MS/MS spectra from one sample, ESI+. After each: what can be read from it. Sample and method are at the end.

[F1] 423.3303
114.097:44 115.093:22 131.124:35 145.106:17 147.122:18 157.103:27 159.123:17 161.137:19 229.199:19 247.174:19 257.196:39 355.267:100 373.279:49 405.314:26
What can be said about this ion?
Losses from the precursor: C5H8 to 355.267. Small ions: 157.103 C12H13+. Formula: undetermined. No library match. Retention 325 s.

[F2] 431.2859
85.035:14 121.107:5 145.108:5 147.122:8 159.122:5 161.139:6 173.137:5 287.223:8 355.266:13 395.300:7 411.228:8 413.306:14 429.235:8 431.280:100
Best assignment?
Small ions: 161.139 C6H17N4O+. Formula: undetermined. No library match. Retention 328 s.

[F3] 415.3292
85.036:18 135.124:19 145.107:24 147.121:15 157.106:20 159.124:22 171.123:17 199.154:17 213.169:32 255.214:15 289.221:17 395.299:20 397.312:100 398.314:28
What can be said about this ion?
Small ions: 159.124 C6H15N4O+. Formula: undetermined. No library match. Retention 330 s.

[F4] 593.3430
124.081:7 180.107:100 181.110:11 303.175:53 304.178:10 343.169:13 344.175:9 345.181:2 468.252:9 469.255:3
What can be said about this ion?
The ion is C33H45N4O6+. Retention 333 s.

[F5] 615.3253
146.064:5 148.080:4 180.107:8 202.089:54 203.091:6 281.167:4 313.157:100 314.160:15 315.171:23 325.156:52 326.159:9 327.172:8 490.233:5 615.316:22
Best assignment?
Likely Urobilinogen, CCC1=C(C)C(Cc2[nH]c(Cc3[nH]c(CC4NC(=O)C(C)=C4CC)c(C)c3CCC(=O)O)c(CCC(=O)O)c2C)NC1=O (C33H44N4O6, [M+Na]+). Likely class: Tetrapyrroles and derivatives. Confidence 0.71. Retention 337 s.
Candidates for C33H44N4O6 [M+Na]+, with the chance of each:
- Urobilinogen, CCC1=C(C)C(Cc2[nH]c(Cc3[nH]c(CC4NC(=O)C(C)=C4CC)c(C)c3CCC(=O)O)c(CCC(=O)O)c2C)NC1=O (0.71)
- CCC1=C(C)C(Cc2[nH]c(Cc3[nH]c(CC4NC(=O)C(CC)=C4C)c(C)c3CCC(=O)O)c(CCC(=O)O)c2C)NC1=O (0.08)
- something else (0.21)
Assigned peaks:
- m/z 615.316 precursor
- m/z 202.089 C12H12NO2+

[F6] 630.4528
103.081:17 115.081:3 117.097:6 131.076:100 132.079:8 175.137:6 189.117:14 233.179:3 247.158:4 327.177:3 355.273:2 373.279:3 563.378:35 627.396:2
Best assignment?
Likely formula C30H60O12 ([M+NH4]+, ion C30H64NO12+). Some main peaks are unassigned, so the spectrum may be mixed. Retention 353 s.

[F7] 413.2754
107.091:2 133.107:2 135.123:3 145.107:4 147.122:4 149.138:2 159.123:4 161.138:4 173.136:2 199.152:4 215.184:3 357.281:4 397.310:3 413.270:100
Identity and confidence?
Candidate ion formulas, none certain: C23H41O4S+ (53% of fragment height). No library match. Retention 355 s.

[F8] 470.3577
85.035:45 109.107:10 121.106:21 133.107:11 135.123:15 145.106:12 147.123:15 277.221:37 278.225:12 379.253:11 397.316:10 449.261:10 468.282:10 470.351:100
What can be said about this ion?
Small ions: 147.123 C5H15N4O+. Formula: undetermined. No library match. Retention 376 s.

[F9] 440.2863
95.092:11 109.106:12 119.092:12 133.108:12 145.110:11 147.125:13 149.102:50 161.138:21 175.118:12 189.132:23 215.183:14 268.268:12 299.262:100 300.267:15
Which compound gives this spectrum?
Small ions: 147.125 C5H15N4O+. Candidate ion formulas, none certain: C24H42NO4S+ (63% of fragment height). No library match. Retention 379 s.

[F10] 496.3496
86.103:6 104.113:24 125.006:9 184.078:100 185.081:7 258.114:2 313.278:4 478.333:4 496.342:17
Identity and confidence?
Candidate ion formulas, none certain: C28H50NO4S+ (62% of fragment height). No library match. Retention 403 s.

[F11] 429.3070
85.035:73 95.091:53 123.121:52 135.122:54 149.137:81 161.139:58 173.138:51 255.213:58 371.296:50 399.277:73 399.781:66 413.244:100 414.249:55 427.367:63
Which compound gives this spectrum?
Small ions: 161.139 C6H17N4O+. Formula: undetermined. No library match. Retention 428 s.

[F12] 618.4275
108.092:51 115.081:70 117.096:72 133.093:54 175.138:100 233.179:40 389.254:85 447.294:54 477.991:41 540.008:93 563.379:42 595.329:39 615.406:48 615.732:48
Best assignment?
Ion formula probably C32H60NO10+. The call may need more than this one scan. Some main peaks are unassigned, so the spectrum may be mixed. Retention 539 s.

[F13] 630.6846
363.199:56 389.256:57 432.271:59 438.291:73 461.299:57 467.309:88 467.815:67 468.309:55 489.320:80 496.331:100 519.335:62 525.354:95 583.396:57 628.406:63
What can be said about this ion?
Reads as inorganic or metal-containing ion. A better scan would help confirm this. Confidence 0.59. Retention 698 s.

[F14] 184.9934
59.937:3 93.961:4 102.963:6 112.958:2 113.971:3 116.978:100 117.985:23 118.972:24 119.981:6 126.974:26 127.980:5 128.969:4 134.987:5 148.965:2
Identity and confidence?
Reads as inorganic or metal-containing ion. Confidence 0.80. Retention 741 s.

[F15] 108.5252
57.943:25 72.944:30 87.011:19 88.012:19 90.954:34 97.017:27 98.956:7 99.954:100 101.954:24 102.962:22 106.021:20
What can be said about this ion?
Reads as inorganic or metal-containing ion. Confidence 0.80. Retention 744 s.

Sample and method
Organism: Mus musculus
Instrument: impact
Study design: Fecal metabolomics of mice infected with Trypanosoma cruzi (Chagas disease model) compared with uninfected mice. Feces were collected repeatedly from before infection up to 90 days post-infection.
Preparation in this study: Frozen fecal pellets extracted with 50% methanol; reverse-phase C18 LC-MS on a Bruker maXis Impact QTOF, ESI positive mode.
This injection: health: Chagas disease (infected); time: day 90 post-infection; material: feces; infection phase: post; latitude and longitude as deposited: 32.84 N, 117.26 W; extract: 50% methanol; method: LC-MS C18 positive ESI, maXis Impact; treatment: Trypanosoma cruzi infection (CL+Luc)
Repository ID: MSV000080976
